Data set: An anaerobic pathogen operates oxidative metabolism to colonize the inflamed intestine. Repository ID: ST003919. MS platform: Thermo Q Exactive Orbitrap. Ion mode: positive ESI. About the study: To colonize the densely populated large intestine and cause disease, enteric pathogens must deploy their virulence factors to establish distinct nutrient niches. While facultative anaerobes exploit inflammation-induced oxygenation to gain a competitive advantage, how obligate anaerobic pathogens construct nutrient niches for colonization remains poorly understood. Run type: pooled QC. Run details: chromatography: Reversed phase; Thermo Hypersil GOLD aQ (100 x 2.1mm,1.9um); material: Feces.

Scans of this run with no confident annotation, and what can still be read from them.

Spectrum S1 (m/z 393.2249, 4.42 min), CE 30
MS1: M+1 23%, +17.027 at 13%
60.045|4% (C2H6NO+)
70.065|12% (C4H8N+)
72.081|6% (C4H10N+)
74.060|2% (C3H8NO+)
84.045|4% (C4H6NO+)
84.081|19% (C5H10N+)
86.097|12% (C5H12N+)
110.071|4% (C5H8N3+)
116.071|5% (C5H10NO2+)
120.081|3% (C8H10N+)
129.102|4% (C6H13N2O+)
130.087|5% (C6H12NO2+)
136.075|2% (C8H10NO+)
138.900|2%
147.077|3% (C5H11N2O3+)
175.089|2%
200.140|3% (C9H18N3O2+)
205.097|8% (C11H13N2O2+)
221.042|2% (C7H5N6O3+)
221.092|2% (C11H13N2O3+)
243.149|2% (C15H19N2O+)
250.119|2% (C12H16N3O3+)
288.171|7% (C16H22N3O2+)
289.154|3% (C16H21N2O3+)
309.179|4% (C14H23N5O3+•)
329.158|2%
330.195|3%
331.177|4% (C17H23N4O3+)
333.195|3%
334.177|8% (C17H24N3O4+)
348.203|10% (C17H26N5O3+)
357.200|2%
376.199|3% (C18H26N5O4+)
393.225|100% (C18H29N6O4+ (precursor))
Annotation: Ion formula probably C18H29N6O4+.

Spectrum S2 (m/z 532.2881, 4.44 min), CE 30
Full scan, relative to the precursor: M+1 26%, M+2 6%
70.065|1%
84.081|8% (C5H10N+)
115.087|3% (C5H11N2O+)
129.102|8% (C6H13N2O+)
130.065|4% (C9H8N+)
130.086|4% (C6H12NO2+)
132.081|2% (C9H10N+)
147.113|5% (C6H15N2O2+)
158.060|1%
159.092|39% (C10H11N2+)
170.060|2% (C11H8NO+)
186.124|3% (C8H16N3O2+)
187.087|3% (C11H11N2O+)
187.108|2% (C8H15N2O3+)
204.134|18% (C8H18N3O3+)
216.134|1%
227.082|1%
329.160|2%
345.191|2%
386.182|3% (C19H24N5O4+)
390.214|11% (C19H28N5O4+)
461.250|1%
532.288|100% (C25H38N7O6+ (precursor))
Annotation: Tentatively CC(N)C(=O)NC(C)C(=O)NC(Cc1c[nH]c2ccccc12)C(=O)NCC(=O)NC(CCCCN)C(=O)O or a related isomer (C25H37N7O6, [M+H]+). Likely class: Polypeptides.
Ranked candidates for C25H37N7O6 [M+H]+: CC(N)C(=O)NC(C)C(=O)NC(Cc1c[nH]c2ccccc12)C(=O)NCC(=O)NC(CCCCN)C(=O)O (69%); none of these (31%)

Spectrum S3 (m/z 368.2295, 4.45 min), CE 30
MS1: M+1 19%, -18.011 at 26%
56.050|16% (C3H6N+)
60.045|18% (C2H6NO+)
70.065|48% (C4H8N+)
72.081|23% (C4H10N+)
84.081|55% (C5H10N+)
86.097|40% (C5H12N+)
96.045|13% (C5H6NO+)
102.055|9% (C4H8NO2+)
104.053|25%
110.071|100% (C5H8N3+)
116.071|17% (C5H10NO2+)
117.066|8% (C4H9N2O2+)
120.081|17% (C8H10N+)
129.103|15% (C6H13N2O+)
130.087|13% (C6H12NO2+)
136.076|11% (C8H10NO+)
138.067|9% (C6H8N3O+)
140.107|9% (C8H14NO+)
158.092|8% (C6H12N3O2+)
158.118|8% (C8H16NO2+)
178.135|17% (C10H16N3+)
189.074|18%
207.113|9% (C11H15N2O2+)
208.922|9%
208.942|13%
223.155|41% (C11H19N4O+)
230.100|15% (C8H14N4O4+•)
231.172|8%
235.143|29%
239.147|11%
251.151|59% (C12H19N4O2+)
273.144|15% (C10H19N5O4+•)
332.134|8%
333.115|9%
350.144|24%
368.228|78% (C17H30N5O4+ (precursor))
Annotation: Tentatively CC(C)CC(N)C(=O)NC(Cc1cnc[nH]1)C(=O)NC(C(=O)O)C(C)C or a related isomer (C17H29N5O4, [M+H]+).
